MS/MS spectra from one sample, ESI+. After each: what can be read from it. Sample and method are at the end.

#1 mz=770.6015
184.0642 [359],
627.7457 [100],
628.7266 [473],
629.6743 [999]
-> Best ion formula, uncertain: C44H85NO7P+. This scan alone may not settle the call. Much of the strong signal is not assigned to this ion. Retention 3404 s.

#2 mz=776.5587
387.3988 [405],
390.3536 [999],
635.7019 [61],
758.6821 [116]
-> Best ion formula, uncertain: C45H79NO7P+. This scan alone may not settle the call. Much of the strong signal is not assigned to this ion. Retention 3365 s.

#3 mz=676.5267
313.3109 [218] [C20H41O2+],
364.3195 [999] [C23H42NO2+],
392.3345 [38],
658.6406 [127]
-> Best ion formula, uncertain: C37H75NO7P+. Retention 3446 s.

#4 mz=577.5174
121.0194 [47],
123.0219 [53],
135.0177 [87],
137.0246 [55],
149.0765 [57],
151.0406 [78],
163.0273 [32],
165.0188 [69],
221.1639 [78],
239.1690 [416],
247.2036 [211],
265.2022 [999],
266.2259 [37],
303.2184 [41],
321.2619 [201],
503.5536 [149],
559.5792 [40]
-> Best ion formula, uncertain: C37H69O4+. This scan alone may not settle the call. Much of the strong signal is not assigned to this ion. Retention 3361 s.

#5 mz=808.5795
95.0852 [30],
124.9998 [32],
146.9817 [999] [C2H5NaO4P+],
184.0733 [977],
465.2375 [43] [C23H39NaO6P+],
467.2533 [35],
603.5344 [484],
625.5162 [773],
749.5084 [136] [C41H75NaO8P+ (C3H9N lost)],
808.5844 [39] [C44H84NNaO8P+ (precursor)]
-> Best ion formula, uncertain: C44H84NNaO8P+. Class: Glycerophospholipids. This scan alone may not settle the call. Retention 3419 s.

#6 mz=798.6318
146.9818 [117],
184.0733 [999] [C5H15NO4P+],
185.0769 [158],
186.0776 [40],
592.5386 [45],
614.5199 [71],
615.5231 [34]
-> Best ion formula, uncertain: C46H89NO7P+. This scan alone may not settle the call. Retention 3431 s.

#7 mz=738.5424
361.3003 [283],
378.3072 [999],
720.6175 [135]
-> Best ion formula, uncertain: C42H77NO7P+. This scan alone may not settle the call. Retention 3381 s.

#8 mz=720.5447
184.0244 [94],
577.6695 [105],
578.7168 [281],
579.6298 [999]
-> Best ion formula, uncertain: C39H77NO8P+. The selected precursor is its M+2 isotope peak. Retention 3365 s.

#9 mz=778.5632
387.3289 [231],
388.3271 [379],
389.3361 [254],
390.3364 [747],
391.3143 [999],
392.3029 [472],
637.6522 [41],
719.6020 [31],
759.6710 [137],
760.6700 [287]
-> Best ion formula, uncertain: C45H79NO7P+. The selected precursor is its M+2 isotope peak. Retention 3363 s.

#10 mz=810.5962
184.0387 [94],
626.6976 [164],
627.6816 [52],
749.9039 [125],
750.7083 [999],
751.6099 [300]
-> Ion formula C46H85NO8P+; adduct and structure open. This scan alone may not settle the call. Much of the strong signal is not assigned to this ion. Retention 3367 s.

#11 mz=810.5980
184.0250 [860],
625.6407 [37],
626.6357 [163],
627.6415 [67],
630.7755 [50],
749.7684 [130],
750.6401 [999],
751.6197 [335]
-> Best ion formula, uncertain: C46H85NO8P+. This scan alone may not settle the call. Much of the strong signal is not assigned to this ion. Retention 3428 s.

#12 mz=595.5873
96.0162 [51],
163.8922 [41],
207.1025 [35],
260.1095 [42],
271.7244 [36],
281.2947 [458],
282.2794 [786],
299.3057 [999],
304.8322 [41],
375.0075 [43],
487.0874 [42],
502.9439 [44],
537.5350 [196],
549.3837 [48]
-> Ranked ion formulas (unconfirmed): C36H75N4O2+ (59% of fragment height). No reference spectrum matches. Retention 3442 s.

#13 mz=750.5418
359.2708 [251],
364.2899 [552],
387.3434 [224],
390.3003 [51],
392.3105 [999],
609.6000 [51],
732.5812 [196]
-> Best ion formula, uncertain: C43H77NO7P+. This scan alone may not settle the call. Retention 3400 s.

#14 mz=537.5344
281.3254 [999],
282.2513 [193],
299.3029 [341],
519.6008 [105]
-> Ion formula C34H69N2O2+; adduct and structure open. This scan alone may not settle the call. Much of the strong signal is not assigned to this ion. Retention 3441 s.

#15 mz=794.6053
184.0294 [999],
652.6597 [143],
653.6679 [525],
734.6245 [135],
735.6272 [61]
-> Best ion formula, uncertain: C46H85NO7P+. This scan alone may not settle the call. Retention 3395 s.

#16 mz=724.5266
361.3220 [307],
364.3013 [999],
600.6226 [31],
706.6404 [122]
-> Ion formula C41H75NO7P+; adduct and structure open. This scan alone may not settle the call. Retention 3356 s.

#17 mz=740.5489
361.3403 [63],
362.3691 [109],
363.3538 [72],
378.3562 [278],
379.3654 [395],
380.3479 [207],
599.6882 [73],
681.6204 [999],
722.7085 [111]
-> Best ion formula, uncertain: C42H77NO7P+. The selected precursor is its M+2 isotope peak. Retention 3420 s.

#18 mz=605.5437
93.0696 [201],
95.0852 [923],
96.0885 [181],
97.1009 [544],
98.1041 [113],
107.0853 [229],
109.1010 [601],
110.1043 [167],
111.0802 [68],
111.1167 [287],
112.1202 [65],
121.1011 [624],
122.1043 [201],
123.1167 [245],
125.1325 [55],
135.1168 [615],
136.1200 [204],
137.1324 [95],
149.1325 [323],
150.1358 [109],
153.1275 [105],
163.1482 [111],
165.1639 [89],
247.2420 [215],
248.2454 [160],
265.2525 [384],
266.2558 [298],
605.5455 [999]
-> Fragments with one fitting formula: 165.1639 C12H21+, 163.1482 C12H19+, 153.1275 C10H17O+, 149.1325 C11H17+, 137.1324 C10H17+, 135.1168 C10H15+, 125.1325 C9H17+, 123.1167 C9H15+, 121.1011 C9H13+, 111.1167 C8H15+, 111.0802 C7H11O+, 109.1010 C8H13+, 107.0853 C8H11+, 97.1009 C7H13+, 95.0852 C7H11+, 93.0696 C7H9+. No confident formula. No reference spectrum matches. Retention 3398 s.

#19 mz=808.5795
95.0852 [65] [C7H11+],
97.1009 [35],
109.1010 [42] [C8H13+],
121.1010 [50] [C9H13+],
135.1168 [45] [C10H15+],
146.9817 [999] [C2H5NaO4P+],
184.0732 [299],
265.2523 [73] [C18H33O+],
467.2533 [87] [C23H41NaO6P+],
603.5341 [256],
625.5161 [169]
-> Tentatively the lipid PC 36:2 (C44H84NO8P, [M+Na]+). This scan alone may not settle the call. Retention 3358 s.

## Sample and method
Sample origin: Homo sapiens
Acquired on: LTQ Orbitrap Velos
Study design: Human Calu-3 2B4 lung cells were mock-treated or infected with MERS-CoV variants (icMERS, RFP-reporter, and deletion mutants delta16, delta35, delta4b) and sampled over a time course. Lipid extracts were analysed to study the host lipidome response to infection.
Sample metadata: method: lipidomics, positive mode; material: Calu-3 2B4 cells; treatment: icMERS-CoV infection; time: 3 hours
Data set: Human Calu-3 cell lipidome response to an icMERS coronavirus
